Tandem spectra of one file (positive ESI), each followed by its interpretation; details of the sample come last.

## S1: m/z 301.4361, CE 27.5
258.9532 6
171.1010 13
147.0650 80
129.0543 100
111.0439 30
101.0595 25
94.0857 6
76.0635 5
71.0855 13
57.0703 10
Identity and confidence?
Fragments with one fitting formula: 101.0595 C5H9O2+, 71.0855 C5H11+, 57.0703 C4H9+. Retention 16.1 min.

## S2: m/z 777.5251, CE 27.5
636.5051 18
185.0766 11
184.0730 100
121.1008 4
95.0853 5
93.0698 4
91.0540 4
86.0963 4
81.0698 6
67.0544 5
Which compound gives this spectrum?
Composition C44H75NO8P+; not identified further. Class: Glycerophospholipids. What was isolated is the M+1 isotope of that ion. (p = 0.95). Retention 16.0 min.

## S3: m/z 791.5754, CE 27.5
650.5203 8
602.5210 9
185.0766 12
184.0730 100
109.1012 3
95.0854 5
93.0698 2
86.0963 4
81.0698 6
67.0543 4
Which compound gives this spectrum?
Tentatively the lipid PC O-38:7 (C46H80NO7P, [M+H]+). What was isolated is the M+1 isotope of that ion. (p = 0.69). Retention 16.1 min.

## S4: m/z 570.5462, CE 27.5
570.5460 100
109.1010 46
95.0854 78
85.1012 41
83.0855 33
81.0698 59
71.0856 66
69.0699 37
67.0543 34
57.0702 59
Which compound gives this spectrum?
Fragments with one fitting formula: 109.1010 C8H13+, 95.0854 C7H11+, 85.1012 C6H13+, 83.0855 C6H11+, 81.0698 C6H9+, 71.0856 C5H11+, 69.0699 C5H9+, 67.0543 C5H7+, 57.0702 C4H9+. Candidate ion formulas, none certain: C35H72NO4+ (score 0.45, explains 90%). Retention 16.1 min.

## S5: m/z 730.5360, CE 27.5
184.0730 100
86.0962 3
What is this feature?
Likely formula C40H76NO8P ([M+H]+, ion C40H77NO8P+). Class: Glycerophospholipids. (p = 0.88). Retention 15.9 min.

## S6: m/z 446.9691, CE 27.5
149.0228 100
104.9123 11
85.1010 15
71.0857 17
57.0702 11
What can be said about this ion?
Fragments with one fitting formula: 85.1010 C6H13+, 71.0857 C5H11+, 57.0702 C4H9+. Candidate ion formulas, none certain: C9H14NaO15P2+ (score 0.22, explains 86%). Retention 16.2 min.

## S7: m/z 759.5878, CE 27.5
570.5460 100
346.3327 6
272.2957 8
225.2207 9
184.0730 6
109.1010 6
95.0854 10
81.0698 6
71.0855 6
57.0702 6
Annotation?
Fragments with one fitting formula: 109.1010 C8H13+, 95.0854 C7H11+, 81.0698 C6H9+, 71.0855 C5H11+, 57.0702 C4H9+. Candidate ion formulas, none certain: C45H79N2O7+ (score 0.12, explains 91%). Retention 16.2 min.

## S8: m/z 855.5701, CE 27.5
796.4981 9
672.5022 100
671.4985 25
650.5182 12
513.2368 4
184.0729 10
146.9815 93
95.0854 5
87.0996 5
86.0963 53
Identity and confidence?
Likely the lipid PC 40:7 (C48H82NO8P, [M+Na]+). What was isolated is the M+1 isotope of that ion. (p = 0.87). Retention 16.2 min.

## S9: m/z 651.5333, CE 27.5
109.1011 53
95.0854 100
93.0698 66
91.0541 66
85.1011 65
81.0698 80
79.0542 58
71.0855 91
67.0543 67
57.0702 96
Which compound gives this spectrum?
Ion formula probably C43H71O4+. Retention 16.1 min.
Peak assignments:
- 109.1011: C8H13+
- 95.0854: C7H11+
- 93.0698: C7H9+
- 91.0541: C7H7+
- 85.1011: C6H13+
- 81.0698: C6H9+
- 79.0542: C6H7+
- 71.0855: C5H11+
- 67.0543: C5H7+
- 57.0702: C4H9+

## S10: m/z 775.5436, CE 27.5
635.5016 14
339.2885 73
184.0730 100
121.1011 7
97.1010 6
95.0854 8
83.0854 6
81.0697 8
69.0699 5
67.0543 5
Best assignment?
Fragments with one fitting formula: 121.1011 C9H13+, 97.1010 C7H13+, 95.0854 C7H11+, 83.0854 C6H11+, 81.0697 C6H9+. Retention 15.9 min.

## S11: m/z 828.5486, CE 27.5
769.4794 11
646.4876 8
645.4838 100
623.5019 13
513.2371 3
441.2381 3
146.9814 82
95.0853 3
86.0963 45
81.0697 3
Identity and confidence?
Likely formula C46H80NO8P ([M+Na]+, ion C46H80NNaO8P+). Class: Glycerophospholipids. (p = 0.87). Retention 16.0 min.
Peak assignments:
- 769.4794: C43H71NaO8P+ loss of C3H9N
- 146.9814: C2H5NaO4P+
- 86.0963: C5H12N+

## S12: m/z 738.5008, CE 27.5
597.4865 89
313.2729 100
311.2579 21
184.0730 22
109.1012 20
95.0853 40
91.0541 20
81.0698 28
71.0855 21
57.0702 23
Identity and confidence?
Fragments with one fitting formula: 109.1012 C8H13+, 95.0853 C7H11+, 91.0541 C7H7+, 81.0698 C6H9+, 71.0855 C5H11+, 57.0702 C4H9+. Retention 16.0 min.

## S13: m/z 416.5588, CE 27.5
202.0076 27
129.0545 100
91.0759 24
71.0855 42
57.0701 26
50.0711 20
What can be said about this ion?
Fragments with one fitting formula: 129.0545 C6H9O3+, 71.0855 C5H11+, 57.0701 C4H9+. Retention 16.1 min.

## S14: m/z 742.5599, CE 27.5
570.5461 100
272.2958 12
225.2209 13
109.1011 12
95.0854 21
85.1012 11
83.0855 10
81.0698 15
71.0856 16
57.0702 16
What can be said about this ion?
Candidate ion formulas, none certain: C45H76NO7+ (score 0.73, explains 92%). Assuming C45H76NO7+: assigned ions: 225.2209 C15H29O+, 109.1011 C8H13+, 95.0854 C7H11+, 85.1012 C6H13+, 83.0855 C6H11+, 81.0698 C6H9+, 71.0856 C5H11+, 57.0702 C4H9+. Retention 16.1 min.

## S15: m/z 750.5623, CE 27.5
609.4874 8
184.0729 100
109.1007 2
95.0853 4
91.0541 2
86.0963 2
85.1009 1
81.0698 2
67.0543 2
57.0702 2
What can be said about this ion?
Ion formula probably C40H81NO9P+. (p = 0.56). Retention 15.9 min.

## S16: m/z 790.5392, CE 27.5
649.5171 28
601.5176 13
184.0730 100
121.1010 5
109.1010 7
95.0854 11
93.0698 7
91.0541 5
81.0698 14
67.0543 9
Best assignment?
Ion formula probably C45H77NO8P+. (p = 0.86). Retention 16.0 min.
Peak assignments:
- 649.5171: C43H69O4+ loss of C2H8NO4P
- 601.5176: C39H69O4+ loss of C6H8NO4P
- 121.1010: C9H13+
- 109.1010: C8H13+
- 95.0854: C7H11+
- 93.0698: C7H9+
- 91.0541: C7H7+
- 81.0698: C6H9+
- 67.0543: C5H7+

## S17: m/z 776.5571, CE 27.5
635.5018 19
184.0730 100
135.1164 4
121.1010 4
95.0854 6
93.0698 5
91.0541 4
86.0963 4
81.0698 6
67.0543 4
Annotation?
Ion formula probably C45H79NO7P+. The spectrum may be mixed. Retention 16.0 min.
Peak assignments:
- 121.1010: C9H13+
- 95.0854: C7H11+
- 93.0698: C7H9+
- 91.0541: C7H7+
- 81.0698: C6H9+
- 67.0543: C5H7+

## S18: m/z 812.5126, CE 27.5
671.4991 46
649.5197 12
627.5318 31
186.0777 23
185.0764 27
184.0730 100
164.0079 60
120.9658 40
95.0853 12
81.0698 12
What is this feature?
Fragments with one fitting formula: 95.0853 C7H11+, 81.0698 C6H9+. Retention 15.9 min.

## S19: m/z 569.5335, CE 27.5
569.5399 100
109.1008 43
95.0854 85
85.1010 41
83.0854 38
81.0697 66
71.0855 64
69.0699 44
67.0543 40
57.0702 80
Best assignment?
Fragments with one fitting formula: 109.1008 C8H13+, 95.0854 C7H11+, 85.1010 C6H13+, 83.0854 C6H11+, 81.0697 C6H9+, 71.0855 C5H11+, 69.0699 C5H9+, 67.0543 C5H7+, 57.0702 C4H9+. Retention 16.2 min.

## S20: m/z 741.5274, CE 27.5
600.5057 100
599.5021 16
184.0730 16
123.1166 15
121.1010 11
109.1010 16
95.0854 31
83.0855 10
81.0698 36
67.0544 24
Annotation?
Ion formula probably C41H75NO8P+. What was isolated is the M+1 isotope of that ion. (p = 0.78). Retention 16.2 min.

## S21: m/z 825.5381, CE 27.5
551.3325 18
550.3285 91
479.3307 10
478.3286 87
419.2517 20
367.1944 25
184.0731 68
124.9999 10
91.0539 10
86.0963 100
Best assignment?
Fragments with one fitting formula: 91.0539 C7H7+, 86.0963 C5H12N+. Retention 16.2 min.

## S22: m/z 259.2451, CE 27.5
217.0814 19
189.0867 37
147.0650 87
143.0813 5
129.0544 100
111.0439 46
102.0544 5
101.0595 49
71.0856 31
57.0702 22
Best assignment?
Fragments with one fitting formula: 71.0856 C5H11+, 57.0702 C4H9+. Retention 16.0 min.

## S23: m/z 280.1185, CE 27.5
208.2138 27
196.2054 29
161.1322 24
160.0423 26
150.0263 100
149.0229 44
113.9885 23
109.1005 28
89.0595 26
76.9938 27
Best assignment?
Fragments with one fitting formula: 109.1005 C8H13+, 89.0595 C4H9O2+. Retention 16.0 min.

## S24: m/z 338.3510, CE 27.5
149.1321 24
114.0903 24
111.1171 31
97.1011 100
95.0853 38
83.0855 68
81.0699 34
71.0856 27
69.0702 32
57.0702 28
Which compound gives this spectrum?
Fragments with one fitting formula: 111.1171 C8H15+, 97.1011 C7H13+, 95.0853 C7H11+, 83.0855 C6H11+, 81.0699 C6H9+, 71.0856 C5H11+, 69.0702 C5H9+, 57.0702 C4H9+. Candidate ion formulas, none certain: C21H44N3+ (score 0.13, explains 70%). Retention 16.1 min.

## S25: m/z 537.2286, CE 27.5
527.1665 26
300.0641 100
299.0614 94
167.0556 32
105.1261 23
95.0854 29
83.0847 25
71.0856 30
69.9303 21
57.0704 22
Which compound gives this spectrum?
Fragments with one fitting formula: 95.0854 C7H11+, 71.0856 C5H11+, 57.0704 C4H9+. Retention 16.0 min.

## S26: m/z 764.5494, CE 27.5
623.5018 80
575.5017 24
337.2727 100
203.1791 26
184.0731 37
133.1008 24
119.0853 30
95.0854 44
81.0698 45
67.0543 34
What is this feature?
Fragments with one fitting formula: 133.1008 C10H13+, 119.0853 C9H11+, 95.0854 C7H11+, 81.0698 C6H9+, 67.0543 C5H7+. The spectrum may be mixed. Retention 15.9 min.

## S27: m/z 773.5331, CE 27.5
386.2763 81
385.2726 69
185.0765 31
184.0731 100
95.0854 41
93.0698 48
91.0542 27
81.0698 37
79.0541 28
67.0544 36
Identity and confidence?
Fragments with one fitting formula: 95.0854 C7H11+, 93.0698 C7H9+, 91.0542 C7H7+, 81.0698 C6H9+, 79.0541 C6H7+, 67.0544 C5H7+. Retention 16.2 min.

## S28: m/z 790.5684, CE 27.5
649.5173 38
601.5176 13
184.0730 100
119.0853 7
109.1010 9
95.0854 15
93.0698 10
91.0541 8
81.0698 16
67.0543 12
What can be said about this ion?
Fragments with one fitting formula: 119.0853 C9H11+, 109.1010 C8H13+, 95.0854 C7H11+, 93.0698 C7H9+, 91.0541 C7H7+, 81.0698 C6H9+, 67.0543 C5H7+. The spectrum may be mixed. Retention 16.0 min.

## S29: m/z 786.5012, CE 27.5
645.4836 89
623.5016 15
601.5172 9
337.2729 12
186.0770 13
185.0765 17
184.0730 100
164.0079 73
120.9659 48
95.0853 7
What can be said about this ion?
Ion formula probably C43H74NNaO8P+. Class: Glycerophospholipids. (p = 0.77). Retention 15.9 min.
Peak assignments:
- 645.4836: C41H66NaO4+ loss of C2H8NO4P
- 337.2729: C21H37O3+
- 164.0079: C2H8NNaO4P+
- 95.0853: C7H11+

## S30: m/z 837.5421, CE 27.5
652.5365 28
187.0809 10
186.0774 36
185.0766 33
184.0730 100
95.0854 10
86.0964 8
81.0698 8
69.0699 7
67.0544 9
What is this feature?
Fragments with one fitting formula: 95.0854 C7H11+, 86.0964 C5H12N+, 81.0698 C6H9+, 69.0699 C5H9+, 67.0544 C5H7+. Retention 16.0 min.

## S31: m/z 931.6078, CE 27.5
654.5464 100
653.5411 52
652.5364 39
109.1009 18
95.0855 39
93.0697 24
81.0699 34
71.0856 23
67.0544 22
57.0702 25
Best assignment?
Fragments with one fitting formula: 109.1009 C8H13+, 95.0855 C7H11+, 93.0697 C7H9+, 81.0699 C6H9+, 71.0856 C5H11+, 67.0544 C5H7+, 57.0702 C4H9+. Retention 16.2 min.

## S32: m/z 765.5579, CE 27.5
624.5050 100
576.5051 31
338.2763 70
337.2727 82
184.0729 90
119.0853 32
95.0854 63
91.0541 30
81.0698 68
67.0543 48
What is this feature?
Ion formula probably C44H79NO7P+. What was isolated is the M+1 isotope of that ion. (p = 0.70) The spectrum may be mixed. Retention 15.9 min.

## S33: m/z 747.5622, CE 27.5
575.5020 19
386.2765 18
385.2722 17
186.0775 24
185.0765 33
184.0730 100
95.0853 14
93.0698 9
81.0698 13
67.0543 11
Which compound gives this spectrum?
Tentatively the lipid PC 32:2 (C40H76NO8P, [M+NH4]+). (p = 0.57) The spectrum may be mixed. Retention 15.9 min.
Peak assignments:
- 575.5020: C37H67O4+ loss of C3H13N2O4P
- 95.0853: C7H11+
- 93.0698: C7H9+
- 81.0698: C6H9+
- 67.0543: C5H7+

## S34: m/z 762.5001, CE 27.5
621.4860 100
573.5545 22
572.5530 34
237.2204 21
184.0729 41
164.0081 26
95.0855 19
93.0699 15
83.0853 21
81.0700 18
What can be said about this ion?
Ion formula probably C41H74NNaO8P+. A better scan would help confirm this. (p = 0.75). Retention 16.2 min.
Peak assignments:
- 572.5530: C39H72O2+•
- 237.2204: C16H29O+
- 164.0081: C2H8NNaO4P+
- 95.0855: C7H11+
- 93.0699: C7H9+
- 83.0853: C6H11+
- 81.0700: C6H9+

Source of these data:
Mass spectrometer: Thermo Q Exactive Orbitrap
Study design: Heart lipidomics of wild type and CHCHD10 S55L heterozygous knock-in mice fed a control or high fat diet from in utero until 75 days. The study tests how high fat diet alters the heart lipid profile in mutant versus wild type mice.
Run details: run type: pooled QC; method: positive mode; chromatography: Reversed phase; Imtakt Cadenza CD-C18 (150 x 2.1mm, 3um); treatment: Control Diet; genotype: WT
Title: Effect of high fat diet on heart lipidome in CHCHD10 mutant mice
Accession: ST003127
